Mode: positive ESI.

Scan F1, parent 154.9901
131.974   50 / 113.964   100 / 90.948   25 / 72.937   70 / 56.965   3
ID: Reads as inorganic or metal-containing ion. Estimated probability 0.80. Eluted at 109 s.

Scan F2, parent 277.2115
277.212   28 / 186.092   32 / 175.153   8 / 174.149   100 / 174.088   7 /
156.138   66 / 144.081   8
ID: Ion formula probably C13H29N2O4+. Estimated probability 0.66. Eluted at 110 s.
Peak assignments: 277.212 = precursor; 174.149 = C9H20NO2+; 156.138 = C9H18NO+; 144.081 = C10H10N+

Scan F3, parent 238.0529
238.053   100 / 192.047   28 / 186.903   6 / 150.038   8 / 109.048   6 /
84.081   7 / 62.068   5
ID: Ion formula probably C11H12NO3S+. Estimated probability 0.61. Eluted at 110 s.
Peak assignments: 238.053 = precursor; 192.047 = C10H10NOS+ (CH2O2 lost); 150.038 = C8H8NS+ (C3H4O3 lost)

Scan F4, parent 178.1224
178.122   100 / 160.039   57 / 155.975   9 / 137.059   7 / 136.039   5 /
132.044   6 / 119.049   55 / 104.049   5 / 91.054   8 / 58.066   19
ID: C11H16NO+; most likely C11H15NO as [M+H]+. No structure assigned. Estimated probability 0.88. Eluted at 111 s.
Peak assignments: 178.122 = precursor; 119.049 = C8H7O+ (C3H9N lost); 104.049 = C7H6N+ (C4H10O lost); 91.054 = C7H7+ (C4H9NO lost); 58.066 = C3H8N+

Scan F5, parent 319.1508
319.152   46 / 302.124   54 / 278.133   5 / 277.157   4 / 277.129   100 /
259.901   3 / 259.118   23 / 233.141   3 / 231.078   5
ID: Ion formula probably C14H19N6O3+. Estimated probability 0.77. Eluted at 113 s.
Peak assignments: 319.152 = precursor; 302.124 = C14H16N5O3+ (NH3 lost); 277.129 = C13H17N4O3+ (CH2N2 lost); 259.118 = C13H15N4O2+ (CH4N2O lost)

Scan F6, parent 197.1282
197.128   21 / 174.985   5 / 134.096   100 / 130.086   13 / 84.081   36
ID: [M+H]+ of C10H16N2O2, probably alpha-Amino-1H-pyrrole-1-hexanoic acid, NC(CCCCn1cccc1)C(=O)O. Likely class: Carboxylic acids and derivatives. Estimated probability 0.72. Eluted at 114 s.
Peak assignments: 197.128 = precursor; 134.096 = C9H12N+ (CH5NO2 lost); 130.086 = C6H12NO2+ (C4H5N lost); 84.081 = C5H10N+
Candidates for C10H16N2O2 [M+H]+, with the chance of each: alpha-Amino-1H-pyrrole-1-hexanoic acid, NC(CCCCn1cccc1)C(=O)O (0.72); not listed (0.28)

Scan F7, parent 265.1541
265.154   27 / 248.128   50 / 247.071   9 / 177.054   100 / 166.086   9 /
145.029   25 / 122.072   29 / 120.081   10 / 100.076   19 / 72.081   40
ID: [M+H]+ of C14H20N2O3, probably Feruloylputrescine, COc1cc(C=CC(=O)NCCCCN)ccc1O. Estimated probability 0.89. Eluted at 114 s.
Peak assignments: 265.154 = precursor; 248.128 = C14H18NO3+ (NH3 lost); 177.054 = C10H9O3+ feruloyl acylium; 166.086 = C9H12NO2+ (C5H9NO lost); 145.029 = C9H5O2+; 122.072 = C8H10O+•; 120.081 = C8H10N+; 100.076 = C5H10NO+; 72.081 = C4H10N+
Candidates for C14H20N2O3 [M+H]+, with the chance of each: Feruloylputrescine, COc1cc(C=CC(=O)NCCCCN)ccc1O (0.89); not listed (0.11)

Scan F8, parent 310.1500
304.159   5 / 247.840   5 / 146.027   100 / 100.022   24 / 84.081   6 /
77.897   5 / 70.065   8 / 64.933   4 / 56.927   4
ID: Fragments with one fitting formula: 84.081 C5H10N+, 70.065 C4H8N+. No confident formula. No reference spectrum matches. Eluted at 115 s.

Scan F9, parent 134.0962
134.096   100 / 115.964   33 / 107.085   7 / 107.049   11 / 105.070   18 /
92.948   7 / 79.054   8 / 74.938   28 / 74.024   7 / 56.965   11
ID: Ion formula C9H12N+; adduct and structure open. May be an in-source fragment. Eluted at 115 s.

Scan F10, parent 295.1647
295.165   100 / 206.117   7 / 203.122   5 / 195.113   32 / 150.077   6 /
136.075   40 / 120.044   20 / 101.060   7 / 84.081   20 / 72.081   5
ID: C15H23N2O4+; most likely C15H22N2O4 as [M+H]+. No structure assigned. Estimated probability 0.72. Eluted at 116 s.
Peak assignments: 295.165 = precursor; 206.117 = C12H16NO2+ (C3H7NO2 lost); 195.113 = C10H15N2O2+; 136.075 = C8H10NO+; 120.044 = C7H6NO+; 101.060 = C5H9O2+; 84.081 = C5H10N+; 72.081 = C4H10N+
Candidates for C15H22N2O4 [M+H]+, with the chance of each: 2-(6-aminohexanoylamino)-3-(4-hydroxyphenyl)propanoic acid, NCCCCCC(=O)NC(Cc1ccc(O)cc1)C(=O)O (0.13); not listed (0.87)

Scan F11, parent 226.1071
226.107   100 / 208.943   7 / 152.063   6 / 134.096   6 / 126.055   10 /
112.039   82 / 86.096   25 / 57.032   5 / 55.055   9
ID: Ion formula probably C11H16NO4+. A better scan would help confirm this. Estimated probability 0.78. Eluted at 116 s.
Peak assignments: 226.107 = precursor; 134.096 = C9H12N+ (C2H4O4 lost); 126.055 = C6H8NO2+; 112.039 = C5H6NO2+; 86.096 = C5H12N+; 55.055 = C4H7+

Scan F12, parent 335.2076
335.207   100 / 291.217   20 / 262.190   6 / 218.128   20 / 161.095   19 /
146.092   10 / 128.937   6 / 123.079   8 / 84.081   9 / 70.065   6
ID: Ion formula probably C17H27N4O3+. A better scan would help confirm this. Estimated probability 0.82. Eluted at 117 s.
Peak assignments: 335.207 = precursor; 291.217 = C16H27N4O+ (CO2 lost); 262.190 = C15H24N3O+ (C2H3NO2 lost); 218.128 = C12H16N3O+; 161.095 = C9H11N3+•; 146.092 = C5H12N3O2+; 123.079 = C6H9N3+•; 84.081 = C5H10N+; 70.065 = C4H8N+

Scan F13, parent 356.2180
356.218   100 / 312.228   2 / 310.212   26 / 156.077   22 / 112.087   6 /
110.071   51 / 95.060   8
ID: Ion formula probably C17H30N3O5+. A better scan would help confirm this. Estimated probability 0.87. Eluted at 117 s.
Peak assignments: 356.218 = precursor; 312.228 = C16H30N3O3+ (CO2 lost); 310.212 = C16H28N3O3+ (CH2O2 lost); 156.077 = C6H10N3O2+; 112.087 = C5H10N3+; 110.071 = C5H8N3+; 95.060 = C5H7N2+

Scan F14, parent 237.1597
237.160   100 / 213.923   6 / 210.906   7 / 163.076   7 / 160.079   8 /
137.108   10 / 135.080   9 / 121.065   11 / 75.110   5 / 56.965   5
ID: Ion formula probably C13H21N2O2+. Estimated probability 0.71. Eluted at 117 s.
Peak assignments: 237.160 = precursor; 163.076 = C10H11O2+ (C3H10N2 lost); 137.108 = C8H13N2+; 135.080 = C9H11O+; 121.065 = C8H9O+
Candidates for C13H20N2O2 [M+H]+, with the chance of each: 2-(aminomethyl)-N-ethyl-3-(4-methoxyphenyl)propanamide, CCNC(=O)C(CN)Cc1ccc(OC)cc1 (0.11); not listed (0.89)

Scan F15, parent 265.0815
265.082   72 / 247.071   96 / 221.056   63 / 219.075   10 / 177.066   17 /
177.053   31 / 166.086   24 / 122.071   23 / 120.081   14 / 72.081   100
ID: Ion formula probably C12H13N2O5+. Estimated probability 0.64. Eluted at 118 s.
Peak assignments: 265.082 = precursor; 247.071 = C12H11N2O4+ (H2O lost); 221.056 = C10H9N2O4+ (C2H4O lost); 219.075 = C11H11N2O3+ (CH2O2 lost); 177.066 = C9H9N2O2+ (C3H4O3 lost); 166.086 = C9H12NO2+ (C3HNO3 lost); 120.081 = C8H10N+

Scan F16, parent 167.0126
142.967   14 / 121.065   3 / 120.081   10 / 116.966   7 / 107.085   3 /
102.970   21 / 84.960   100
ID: Probably not a sample metabolite as such: calcium adduct ion, CaC5H7N2O2+. Estimated probability 0.86. Eluted at 118 s.

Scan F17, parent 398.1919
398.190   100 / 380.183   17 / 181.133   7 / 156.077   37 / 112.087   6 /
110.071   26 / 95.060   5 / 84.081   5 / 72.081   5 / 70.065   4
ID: C18H28N3O7+; most likely C18H27N3O7 as [M+H]+. No structure assigned. A better scan would help confirm this. Estimated probability 0.87. Eluted at 119 s.
Peak assignments: 398.190 = precursor; 380.183 = C18H26N3O6+ (H2O lost); 181.133 = C10H17N2O+; 156.077 = C6H10N3O2+; 112.087 = C5H10N3+; 110.071 = C5H8N3+; 95.060 = C5H7N2+; 84.081 = C5H10N+; 72.081 = C4H10N+; 70.065 = C4H8N+

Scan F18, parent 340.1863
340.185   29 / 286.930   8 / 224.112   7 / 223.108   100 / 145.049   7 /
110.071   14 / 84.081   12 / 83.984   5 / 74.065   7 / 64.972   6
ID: Ion formula probably C16H26N3O5+. A better scan would help confirm this. Estimated probability 0.69. Eluted at 121 s.
Peak assignments: 340.185 = precursor; 223.108 = C11H15N2O3+; 145.049 = C6H9O4+; 110.071 = C5H8N3+; 84.081 = C5H10N+

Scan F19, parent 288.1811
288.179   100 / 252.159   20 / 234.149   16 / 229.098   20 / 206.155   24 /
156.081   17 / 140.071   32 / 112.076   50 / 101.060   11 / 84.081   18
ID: C14H26NO5+; most likely C14H25NO5 as [M+H]+. No structure assigned. A better scan would help confirm this. Estimated probability 0.71. Eluted at 122 s.
Peak assignments: 288.179 = precursor; 252.159 = C14H22NO3+ (2 H2O lost); 234.149 = C14H20NO2+ (3 H2O lost); 206.155 = C13H20NO+ (CH6O4 lost); 156.081 = C11H10N+; 140.071 = C7H10NO2+; 112.076 = C6H10NO+; 101.060 = C5H9O2+; 84.081 = C5H10N+

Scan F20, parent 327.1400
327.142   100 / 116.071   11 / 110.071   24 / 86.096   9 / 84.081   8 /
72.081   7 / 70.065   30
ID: Fragments with one fitting formula: 116.071 C5H10NO2+, 110.071 C5H8N3+, 86.096 C5H12N+, 84.081 C5H10N+, 72.081 C4H10N+, 70.065 C4H8N+. Often a marker: 110.071 (histidine immonium), 86.096 (leucine or isoleucine immonium), 84.081 (lysine or pipecolate immonium); isomers are possible. Candidate ion formulas, none certain: C12H19N6O5+ 0.15. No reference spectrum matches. Eluted at 122 s.

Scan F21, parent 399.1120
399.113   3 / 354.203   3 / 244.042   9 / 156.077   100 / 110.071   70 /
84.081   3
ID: Fragments with one fitting formula: 156.077 C6H10N3O2+, 110.071 C5H8N3+. Often a marker: 110.071 (histidine immonium); isomers are possible. Candidate ion formulas, none certain: C19H19N4O4S+ 0.36. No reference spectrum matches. Eluted at 122 s.

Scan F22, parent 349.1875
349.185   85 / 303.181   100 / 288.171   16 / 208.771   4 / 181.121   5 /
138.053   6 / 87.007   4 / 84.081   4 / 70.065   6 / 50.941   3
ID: Neutral losses: CH2O2 to 303.181. Fragments with one fitting formula: 70.065 C4H8N+. Candidate ion formulas, none certain: C17H25N4O4+ 0.14. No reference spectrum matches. Eluted at 123 s.

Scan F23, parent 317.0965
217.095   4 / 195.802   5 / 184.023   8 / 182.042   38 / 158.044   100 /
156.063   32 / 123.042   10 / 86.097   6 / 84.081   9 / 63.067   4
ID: C11H14N6NaO4+; most likely C11H14N6O4 as [M+Na]+. No structure assigned. Estimated probability 0.82. Eluted at 123 s.
Peak assignments: 182.042 = C6H9NNaO4+; 158.044 = C5H5N5Na+; 156.063 = C5H11NNaO3+; 86.097 = C5H12N+; 84.081 = C5H10N+

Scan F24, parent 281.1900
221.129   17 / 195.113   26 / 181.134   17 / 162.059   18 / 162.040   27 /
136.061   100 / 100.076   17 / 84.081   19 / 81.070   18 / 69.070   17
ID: Fragments with one fitting formula: 81.070 C6H9+, 69.070 C5H9+. No confident formula. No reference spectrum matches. Eluted at 124 s.

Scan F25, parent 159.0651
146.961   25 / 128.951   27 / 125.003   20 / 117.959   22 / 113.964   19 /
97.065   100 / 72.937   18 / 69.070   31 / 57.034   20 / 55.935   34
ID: Fragments with one fitting formula: 97.065 C6H9O+, 69.070 C5H9+, 57.034 C3H5O+. No confident formula. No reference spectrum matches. Eluted at 124 s.

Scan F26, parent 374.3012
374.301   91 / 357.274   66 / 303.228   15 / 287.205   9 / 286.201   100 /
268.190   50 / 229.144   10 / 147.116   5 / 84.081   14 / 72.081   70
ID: C19H40N3O4+; most likely C19H39N3O4 as [M+H]+. No structure assigned. Estimated probability 0.80. Eluted at 124 s.
Peak assignments: 374.301 = precursor; 357.274 = C19H37N2O4+ (NH3 lost); 303.228 = C15H31N2O4+ (C4H9N lost); 286.201 = C15H28NO4+ (C4H12N2 lost); 229.144 = C12H21O4+; 147.116 = C11H15+; 84.081 = C5H10N+; 72.081 = C4H10N+
Candidates for C19H39N3O4 [M+H]+, with the chance of each: NCCCCNCCCNC(=O)CCCCCCCC(=O)OCCCO (in silico) (0.09); NCCCCNCCCNC(=O)CC(O)CCCCCCCCC(=O)O (in silico) (0.04); not listed (0.87)

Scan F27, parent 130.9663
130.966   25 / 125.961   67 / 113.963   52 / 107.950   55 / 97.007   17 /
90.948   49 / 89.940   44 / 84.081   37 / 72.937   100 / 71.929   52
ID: Probably not a sample metabolite as such: iron adduct ion, FeC2H5NO2+. Estimated probability 0.97. Eluted at 126 s.

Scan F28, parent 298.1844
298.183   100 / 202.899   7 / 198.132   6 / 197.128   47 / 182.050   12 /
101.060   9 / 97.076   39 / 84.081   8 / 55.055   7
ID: Fragments with one fitting formula: 101.060 C5H9O2+, 97.076 C5H9N2+, 84.081 C5H10N+, 55.055 C4H7+. Often a marker: 84.081 (lysine or pipecolate immonium); isomers are possible. No confident formula. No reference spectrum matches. Eluted at 126 s.

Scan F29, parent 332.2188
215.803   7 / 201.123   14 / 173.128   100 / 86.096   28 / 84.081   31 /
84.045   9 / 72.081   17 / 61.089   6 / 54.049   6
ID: Tentatively Ser-Ile-Leu, CCC(C)C(NC(=O)C(N)CO)C(=O)NC(CC(C)C)C(=O)O or a related isomer (C15H29N3O5, [M+H]+). Estimated probability 0.51. Eluted at 127 s.
Peak assignments: 201.123 = C9H17N2O3+; 173.128 = C8H17N2O2+; 86.096 = C5H12N+; 84.081 = C5H10N+; 84.045 = C4H6NO+; 72.081 = C4H10N+
Candidates for C15H29N3O5 [M+H]+, with the chance of each: Ser-Ile-Ile, CCC(C)C(NC(=O)C(NC(=O)C(N)CO)C(C)CC)C(=O)O (0.16); Ser-Ile-Leu, CCC(C)C(NC(=O)C(N)CO)C(=O)NC(CC(C)C)C(=O)O (0.10); Ser-Leu-Leu, CC(C)CC(NC(=O)C(CC(C)C)NC(=O)C(N)CO)C(=O)O (0.04); Ser-Leu-Ile, CCC(C)C(NC(=O)C(CC(C)C)NC(=O)C(N)CO)C(=O)O (0.04); not listed (0.66)

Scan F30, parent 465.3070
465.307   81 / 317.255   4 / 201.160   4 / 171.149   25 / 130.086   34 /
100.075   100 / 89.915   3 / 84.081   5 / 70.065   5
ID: C24H41N4O5+; most likely C24H40N4O5 as [M+H]+. No structure assigned. A better scan would help confirm this. Estimated probability 0.70. Eluted at 127 s.
Peak assignments: 465.307 = precursor; 171.149 = C9H19N2O+; 130.086 = C6H12NO2+; 100.075 = C5H10NO+; 84.081 = C5H10N+; 70.065 = C4H8N+

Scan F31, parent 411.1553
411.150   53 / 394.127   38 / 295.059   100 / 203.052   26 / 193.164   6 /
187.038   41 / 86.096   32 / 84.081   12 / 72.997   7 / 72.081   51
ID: Fragments with one fitting formula: 86.096 C5H12N+, 84.081 C5H10N+, 72.081 C4H10N+. Often a marker: 86.096 (leucine or isoleucine immonium); isomers are possible. Candidate ion formulas, none certain: C17H28N2NaO6S+ 0.29. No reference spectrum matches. Eluted at 128 s.

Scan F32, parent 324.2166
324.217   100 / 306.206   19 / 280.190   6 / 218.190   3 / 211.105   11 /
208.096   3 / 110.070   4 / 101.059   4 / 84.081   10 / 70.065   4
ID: Ion formula C18H30NO4+; adduct and structure open. A better scan would help confirm this. Estimated probability 0.91. Eluted at 128 s.
Peak assignments: 324.217 = precursor; 306.206 = C18H28NO3+ (H2O lost); 280.190 = C16H26NO3+ (C2H4O lost); 218.190 = C15H24N+; 208.096 = C11H14NO3+; 101.059 = C5H9O2+; 84.081 = C5H10N+; 70.065 = C4H8N+
Candidates for C18H29NO4 [M+H]+, with the chance of each: CCCCCC(O)C=CCN(C)CC(O)c1ccc(O)c(O)c1 (0.11); Cicloprolol, CC(C)NCC(O)COc1ccc(OCCOCC2CC2)cc1 (0.06); CC=CC(O)C(C(=O)N1CCCCC1C(=O)O)C1CCCCC1 (0.04); not listed (0.79)

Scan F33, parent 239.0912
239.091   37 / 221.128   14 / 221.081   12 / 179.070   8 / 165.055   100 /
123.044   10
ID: C12H15O5+; most likely C12H14O5 as [M+H]+. No structure assigned. A better scan would help confirm this. Estimated probability 0.72. Eluted at 128 s.
Peak assignments: 239.091 = precursor; 221.081 = C12H13O4+ (H2O lost); 179.070 = C10H11O3+ (C2H4O2 lost); 165.055 = C9H9O3+ (C3H6O2 lost); 123.044 = C7H7O2+

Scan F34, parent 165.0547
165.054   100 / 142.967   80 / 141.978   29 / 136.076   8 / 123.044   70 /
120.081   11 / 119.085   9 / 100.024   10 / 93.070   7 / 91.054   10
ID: Neutral losses: C2H2O to 123.044, C2H2O3 to 91.054. Fragments with one fitting formula: 123.044 C7H7O2+, 93.070 C7H9+, 91.054 C7H7+. No confident formula. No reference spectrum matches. Eluted at 128 s.

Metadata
Sample origin: Mus musculus
Acquired on: Q Exactive
Latitude and longitude as deposited: 42.06 N, 87.67 W
Strain: C57BL/6N
Material: stool
Extract: methanol-water (1:1)
Treatment: BBS (control)
Sleep: ad libitum
Time: surgery
Method: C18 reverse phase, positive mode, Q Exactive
Study: ONR Primary - Stool
